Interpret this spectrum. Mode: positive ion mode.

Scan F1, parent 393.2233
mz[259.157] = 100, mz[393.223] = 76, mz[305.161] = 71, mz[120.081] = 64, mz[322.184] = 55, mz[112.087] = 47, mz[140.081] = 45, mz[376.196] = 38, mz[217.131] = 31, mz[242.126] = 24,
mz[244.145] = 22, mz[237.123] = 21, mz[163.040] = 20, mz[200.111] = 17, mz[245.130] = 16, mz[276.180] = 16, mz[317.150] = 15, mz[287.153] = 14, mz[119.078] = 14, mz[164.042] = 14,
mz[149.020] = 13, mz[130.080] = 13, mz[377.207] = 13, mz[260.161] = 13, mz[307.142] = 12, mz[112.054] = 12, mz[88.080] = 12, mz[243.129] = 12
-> Tentative composition C18H29N6O4+. tR 2.4 min.
Peaks:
m/z 112.087 C5H10N3+
m/z 163.040 C9H7O3+
m/z 217.131 C8H17N4O3+
m/z 237.123 C12H17N2O3+
m/z 242.126 C9H16N5O3+
m/z 244.145 C14H18N3O+
m/z 245.130 C14H17N2O2+
m/z 305.161 C15H21N4O3+
m/z 307.142 C14H19N4O4+
m/z 376.196 C18H26N5O4+
m/z 377.207 C18H27N5O4+•
m/z 393.223 C18H29N6O4+ precursor
Candidates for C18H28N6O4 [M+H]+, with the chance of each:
CC(NC(=O)C(Cc1ccccc1)NC(=O)C(N)CCCN=C(N)N)C(=O)O 0.22
Phe-Arg-Ala, CC(NC(=O)C(CCCN=C(N)N)NC(=O)C(N)Cc1ccccc1)C(=O)O 0.07
something else 0.71

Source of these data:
Organism or sample type: Solanum tuberosum
Acquired on: maXis Impact
Study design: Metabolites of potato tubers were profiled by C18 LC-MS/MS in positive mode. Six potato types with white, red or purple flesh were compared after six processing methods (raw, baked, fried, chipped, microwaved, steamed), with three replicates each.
Sample: treatment: Baked; flesh color: Red; material: potato tuber; method: C18 reversed-phase, positive polarity, maXis Impact; strain: All Red
Data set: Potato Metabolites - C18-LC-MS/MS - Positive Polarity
